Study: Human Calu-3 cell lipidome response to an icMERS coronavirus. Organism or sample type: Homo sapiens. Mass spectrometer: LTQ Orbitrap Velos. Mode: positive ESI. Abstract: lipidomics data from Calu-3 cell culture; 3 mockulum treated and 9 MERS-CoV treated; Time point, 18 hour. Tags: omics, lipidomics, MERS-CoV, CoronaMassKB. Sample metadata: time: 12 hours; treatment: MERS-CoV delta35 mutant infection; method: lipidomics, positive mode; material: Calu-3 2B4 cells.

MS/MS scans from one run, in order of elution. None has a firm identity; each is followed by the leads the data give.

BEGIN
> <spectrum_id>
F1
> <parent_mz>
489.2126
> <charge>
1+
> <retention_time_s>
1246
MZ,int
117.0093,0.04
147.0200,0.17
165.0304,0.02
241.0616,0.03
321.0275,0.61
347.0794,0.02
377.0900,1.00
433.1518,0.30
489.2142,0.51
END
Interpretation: Precursor loses C4H8 to 433.1518. Ranked ion formulas (unconfirmed): C23H39O7P2+ (score 0.34, explains 100%); C28H35NaO4P+ (score 0.10, explains 100%).

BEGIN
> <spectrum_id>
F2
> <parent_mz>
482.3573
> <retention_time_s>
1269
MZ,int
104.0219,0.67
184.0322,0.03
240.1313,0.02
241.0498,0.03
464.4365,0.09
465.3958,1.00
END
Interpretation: Ion formula C24H53NO6P+; adduct and structure open. A better scan would help confirm this.

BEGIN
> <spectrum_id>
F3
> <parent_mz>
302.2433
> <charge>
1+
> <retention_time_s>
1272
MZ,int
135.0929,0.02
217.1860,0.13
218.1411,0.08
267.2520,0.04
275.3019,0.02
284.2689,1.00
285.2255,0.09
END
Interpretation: Ion formula C18H33NNaO+; adduct and structure open. This ion alone may not settle the call. Much of the strong signal is not assigned to this ion.

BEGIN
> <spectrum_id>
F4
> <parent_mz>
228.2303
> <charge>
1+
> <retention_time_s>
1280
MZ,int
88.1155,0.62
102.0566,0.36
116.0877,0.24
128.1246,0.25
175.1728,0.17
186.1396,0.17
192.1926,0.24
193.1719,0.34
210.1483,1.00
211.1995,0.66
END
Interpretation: Ion formula probably C14H30NO+. A better scan would help confirm this. Much of the strong signal is not assigned to this ion.

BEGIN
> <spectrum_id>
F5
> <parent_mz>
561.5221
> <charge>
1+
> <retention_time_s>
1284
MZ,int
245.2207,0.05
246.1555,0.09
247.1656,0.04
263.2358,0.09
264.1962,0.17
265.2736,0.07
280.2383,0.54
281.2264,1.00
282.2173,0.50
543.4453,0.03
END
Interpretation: Ranked ion formulas (unconfirmed): C37H69O3+ (score 0.94, explains 58%). Top candidate: [M+H]+ of C37H68O3. Assuming C37H69O3+: peaks explained: 281.2264 C21H29+, 263.2358 C18H31O+.

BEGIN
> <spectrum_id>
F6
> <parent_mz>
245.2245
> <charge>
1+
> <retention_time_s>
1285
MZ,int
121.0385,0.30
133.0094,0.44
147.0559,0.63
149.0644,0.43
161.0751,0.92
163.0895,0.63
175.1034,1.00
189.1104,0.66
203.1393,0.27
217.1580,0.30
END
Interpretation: Ion formula probably C18H29+. This ion alone may not settle the call. Much of the strong signal is not assigned to this ion.

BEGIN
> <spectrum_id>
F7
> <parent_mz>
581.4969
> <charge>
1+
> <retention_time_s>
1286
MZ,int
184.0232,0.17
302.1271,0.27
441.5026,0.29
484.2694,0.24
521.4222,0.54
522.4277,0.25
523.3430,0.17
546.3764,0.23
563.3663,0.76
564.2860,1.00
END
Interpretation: Ion formula probably C36H66N2NaO2+. This ion alone may not settle the call.

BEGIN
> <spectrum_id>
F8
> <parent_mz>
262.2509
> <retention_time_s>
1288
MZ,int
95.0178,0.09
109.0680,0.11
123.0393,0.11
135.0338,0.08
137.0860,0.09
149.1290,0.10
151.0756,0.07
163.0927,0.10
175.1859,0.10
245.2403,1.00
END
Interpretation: Ion formula probably C18H32N+. A better scan would help confirm this. Much of the strong signal is not assigned to this ion.

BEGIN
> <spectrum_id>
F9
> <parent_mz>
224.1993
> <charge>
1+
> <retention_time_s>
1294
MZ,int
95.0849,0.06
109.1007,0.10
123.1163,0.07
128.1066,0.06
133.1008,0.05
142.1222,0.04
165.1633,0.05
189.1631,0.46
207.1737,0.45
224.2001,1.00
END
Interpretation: Tentatively the lipid FA 14:2 amide (C14H25NO, [M+H]+).
Assigned peaks: 95.0849: C7H11+ | 109.1007: C8H13+ | 123.1163: C9H15+ | 128.1066: C7H14NO+ | 142.1222: C8H16NO+ | 165.1633: C12H21+ | 189.1631: C14H21+ | 207.1737: C14H23O+ | 224.2001: precursor

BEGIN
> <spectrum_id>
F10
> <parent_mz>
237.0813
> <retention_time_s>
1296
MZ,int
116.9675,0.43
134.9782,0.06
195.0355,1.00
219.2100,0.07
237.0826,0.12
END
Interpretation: Reads as calcium adduct ion (CaC8H21O3S+).

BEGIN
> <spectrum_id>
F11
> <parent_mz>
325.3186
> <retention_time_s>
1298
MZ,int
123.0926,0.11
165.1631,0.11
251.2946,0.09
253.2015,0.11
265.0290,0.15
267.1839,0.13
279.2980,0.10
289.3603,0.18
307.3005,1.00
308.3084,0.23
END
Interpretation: Ion formula C20H41N2O+; adduct and structure open. A better scan would help confirm this.

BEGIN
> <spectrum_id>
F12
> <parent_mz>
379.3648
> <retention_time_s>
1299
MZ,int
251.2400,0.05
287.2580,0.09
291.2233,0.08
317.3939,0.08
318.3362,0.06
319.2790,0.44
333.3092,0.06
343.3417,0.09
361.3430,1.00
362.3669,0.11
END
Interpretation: Ion formula probably C24H47N2O+. A better scan would help confirm this. Much of the strong signal is not assigned to this ion.

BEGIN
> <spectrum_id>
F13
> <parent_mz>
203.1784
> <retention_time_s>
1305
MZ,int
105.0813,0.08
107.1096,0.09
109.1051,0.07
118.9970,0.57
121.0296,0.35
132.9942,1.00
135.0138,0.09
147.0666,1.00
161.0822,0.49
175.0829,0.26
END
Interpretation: Ion formula probably C15H23+. A better scan would help confirm this. Much of the strong signal is not assigned to this ion.

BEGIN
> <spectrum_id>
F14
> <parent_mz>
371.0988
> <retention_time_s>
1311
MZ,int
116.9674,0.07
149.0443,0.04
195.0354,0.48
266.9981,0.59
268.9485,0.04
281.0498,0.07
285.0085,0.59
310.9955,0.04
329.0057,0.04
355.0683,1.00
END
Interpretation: Likely siloxane background ion.

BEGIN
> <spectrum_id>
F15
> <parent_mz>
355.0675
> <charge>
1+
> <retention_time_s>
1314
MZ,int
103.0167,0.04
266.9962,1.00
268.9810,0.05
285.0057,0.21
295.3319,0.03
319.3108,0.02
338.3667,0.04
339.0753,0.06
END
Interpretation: Likely siloxane background ion. A better scan would help confirm this.

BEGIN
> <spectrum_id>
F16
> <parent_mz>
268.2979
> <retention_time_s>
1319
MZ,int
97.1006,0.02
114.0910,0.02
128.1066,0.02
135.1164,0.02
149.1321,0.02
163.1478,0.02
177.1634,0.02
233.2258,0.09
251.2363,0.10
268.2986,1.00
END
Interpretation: Ion formula probably C18H38N+. A better scan would help confirm this.

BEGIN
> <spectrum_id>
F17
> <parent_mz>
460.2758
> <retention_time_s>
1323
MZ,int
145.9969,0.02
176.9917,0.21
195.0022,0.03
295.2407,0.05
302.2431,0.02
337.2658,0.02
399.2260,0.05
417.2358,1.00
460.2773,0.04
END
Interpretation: Tentatively the lipid LPE O-16:1 (C21H44NO6P, [M+Na]+).
Assigned peaks: 176.9917: C3H7NaO5P+ | 399.2260: C19H37NaO5P+ | 417.2358: C19H39NaO6P+ | 460.2773: precursor

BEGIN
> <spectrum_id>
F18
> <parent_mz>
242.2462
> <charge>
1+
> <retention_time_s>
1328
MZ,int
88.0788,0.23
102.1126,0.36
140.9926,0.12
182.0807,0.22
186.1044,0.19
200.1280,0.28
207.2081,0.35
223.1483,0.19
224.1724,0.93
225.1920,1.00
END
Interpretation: Ion formula probably C15H32NO+. A better scan would help confirm this. Much of the strong signal is not assigned to this ion.

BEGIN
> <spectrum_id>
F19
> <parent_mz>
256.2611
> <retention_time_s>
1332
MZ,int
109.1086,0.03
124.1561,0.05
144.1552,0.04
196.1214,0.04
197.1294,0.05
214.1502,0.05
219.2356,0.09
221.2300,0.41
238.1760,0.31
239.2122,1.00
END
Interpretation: Ion formula probably C16H34NO+. A better scan would help confirm this. Much of the strong signal is not assigned to this ion.

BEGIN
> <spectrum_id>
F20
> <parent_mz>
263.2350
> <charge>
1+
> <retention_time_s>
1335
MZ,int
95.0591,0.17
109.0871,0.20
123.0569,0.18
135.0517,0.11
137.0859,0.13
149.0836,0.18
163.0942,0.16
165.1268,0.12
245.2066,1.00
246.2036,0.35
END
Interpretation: Ion formula probably C18H31O+. Much of the strong signal is not assigned to this ion.

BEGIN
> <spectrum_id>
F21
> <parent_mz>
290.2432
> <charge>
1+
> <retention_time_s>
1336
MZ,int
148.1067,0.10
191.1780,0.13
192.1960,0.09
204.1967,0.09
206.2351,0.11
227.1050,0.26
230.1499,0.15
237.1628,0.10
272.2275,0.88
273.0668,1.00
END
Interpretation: Ion formula C17H33NNaO+; adduct and structure open. This ion alone may not settle the call. Much of the strong signal is not assigned to this ion.

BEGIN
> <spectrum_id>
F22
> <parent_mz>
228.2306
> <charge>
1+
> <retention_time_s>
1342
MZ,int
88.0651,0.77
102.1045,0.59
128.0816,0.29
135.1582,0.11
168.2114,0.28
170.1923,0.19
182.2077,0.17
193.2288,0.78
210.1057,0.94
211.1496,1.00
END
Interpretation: Ion formula probably C14H30NO+. A better scan would help confirm this. Much of the strong signal is not assigned to this ion.

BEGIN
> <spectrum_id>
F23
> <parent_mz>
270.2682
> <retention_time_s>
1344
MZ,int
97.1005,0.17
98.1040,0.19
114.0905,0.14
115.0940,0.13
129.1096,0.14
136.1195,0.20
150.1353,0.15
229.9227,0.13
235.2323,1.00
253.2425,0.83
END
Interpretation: Precursor loses NH3 to 253.2425, H2O + NH3 to 235.2323.

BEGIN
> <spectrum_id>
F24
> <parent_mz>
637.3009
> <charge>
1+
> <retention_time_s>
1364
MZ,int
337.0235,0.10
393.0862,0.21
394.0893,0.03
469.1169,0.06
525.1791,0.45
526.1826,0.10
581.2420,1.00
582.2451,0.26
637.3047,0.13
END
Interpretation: Ion formula probably C33H51O8P2+.
Possible structures for C33H50O8P2 [M+H]+ (probability): CC(C)(C)c1ccc(OP2(=O)OCC3(CO2)COP(=O)(Oc2ccc(C(C)(C)C)cc2C(C)(C)C)OC3)c(C(C)(C)C)c1 (29%) | other (71%)
Assigned peaks: 337.0235: C11H15O8P2+ | 393.0862: C15H23O8P2+ | 469.1169: C21H27O8P2+ | 525.1791: C25H35O8P2+ | 581.2420: C29H43O8P2+ | 637.3047: precursor

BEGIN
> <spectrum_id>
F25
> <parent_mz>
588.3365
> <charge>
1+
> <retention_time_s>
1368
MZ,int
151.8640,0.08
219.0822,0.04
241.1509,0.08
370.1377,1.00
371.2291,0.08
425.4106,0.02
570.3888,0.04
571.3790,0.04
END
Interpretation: Likely CC(C)(C)c1cc(Cn2c(=O)[nH]c(=O)n(Cc3cc(C(C)(C)C)c(O)c(C(C)(C)C)c3)c2=O)cc(C(C)(C)C)c1O (C33H47N3O5, [M+Na]+). Likely class: Benzene and substituted derivatives. A better scan would help confirm this.
Possible structures for C33H47N3O5 [M+Na]+ (probability): CC(C)(C)c1cc(Cn2c(=O)[nH]c(=O)n(Cc3cc(C(C)(C)C)c(O)c(C(C)(C)C)c3)c2=O)cc(C(C)(C)C)c1O (71%) | other (29%)
Assigned peaks: 241.1509: C10H22N2NaO3+ | 370.1377: C19H20N3O5+ | 371.2291: C20H32N2NaO3+

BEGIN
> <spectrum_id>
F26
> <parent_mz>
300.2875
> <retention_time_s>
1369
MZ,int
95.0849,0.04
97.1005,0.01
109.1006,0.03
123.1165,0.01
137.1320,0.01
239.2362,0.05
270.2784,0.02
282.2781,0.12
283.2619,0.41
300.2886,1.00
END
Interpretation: Likely Palmitoylethanolamide, CCCCCCCCCCCCCCCC(=O)NCCO or a close isomer (C18H37NO2, [M+H]+). Likely class: Organonitrogen compounds.
Possible structures for C18H37NO2 [M+H]+ (probability): Palmitoylethanolamide, CCCCCCCCCCCCCCCC(=O)NCCO (74%) | 2-aminoethyl hexadecanoate, CCCCCCCCCCCCCCCC(=O)OCCN (4%) | other (22%)
Assigned peaks: 95.0849: C7H11+ | 109.1006: C8H13+ | 239.2362: C16H31O+ | 270.2784: C17H36NO+ | 282.2781: C18H36NO+ | 283.2619: C18H35O2+ | 300.2886: precursor

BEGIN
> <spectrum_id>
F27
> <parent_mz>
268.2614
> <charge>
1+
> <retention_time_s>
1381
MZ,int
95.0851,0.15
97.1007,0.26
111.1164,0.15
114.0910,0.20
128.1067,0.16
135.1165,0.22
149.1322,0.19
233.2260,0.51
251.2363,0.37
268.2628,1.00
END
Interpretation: Tentatively the lipid FA 17:1 amide (C17H33NO, [M+H]+).
Assigned peaks: 95.0851: C7H11+ | 97.1007: C7H13+ | 111.1164: C8H15+ | 114.0910: C6H12NO+ | 128.1067: C7H14NO+ | 135.1165: C10H15+ | 233.2260: C17H29+ | 251.2363: C17H31O+ | 268.2628: precursor

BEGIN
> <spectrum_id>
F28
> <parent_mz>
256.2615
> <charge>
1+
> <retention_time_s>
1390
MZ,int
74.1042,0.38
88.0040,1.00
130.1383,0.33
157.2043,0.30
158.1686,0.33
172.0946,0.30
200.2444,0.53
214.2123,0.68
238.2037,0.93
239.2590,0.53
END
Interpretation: Ion formula probably C16H34NO+. A better scan would help confirm this.

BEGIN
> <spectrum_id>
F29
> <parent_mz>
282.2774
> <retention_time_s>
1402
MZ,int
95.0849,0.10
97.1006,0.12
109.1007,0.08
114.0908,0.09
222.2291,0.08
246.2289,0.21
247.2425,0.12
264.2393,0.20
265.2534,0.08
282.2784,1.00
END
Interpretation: Ion formula C18H36NO+; adduct and structure open. Likely class: Fatty Acyls.
Assigned peaks: 95.0849: C7H11+ | 97.1006: C7H13+ | 109.1007: C8H13+ | 114.0908: C6H12NO+ | 282.2784: precursor

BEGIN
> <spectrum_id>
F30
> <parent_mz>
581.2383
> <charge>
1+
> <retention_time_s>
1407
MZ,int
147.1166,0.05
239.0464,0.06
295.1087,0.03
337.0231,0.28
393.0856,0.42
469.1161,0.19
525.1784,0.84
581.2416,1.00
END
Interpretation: Precursor loses C4H8 to 525.1784. Low-mass fragments fit 147.1166 C11H15+. Ranked ion formulas (unconfirmed): C29H43O8P2+ (score 0.27, explains 100%).
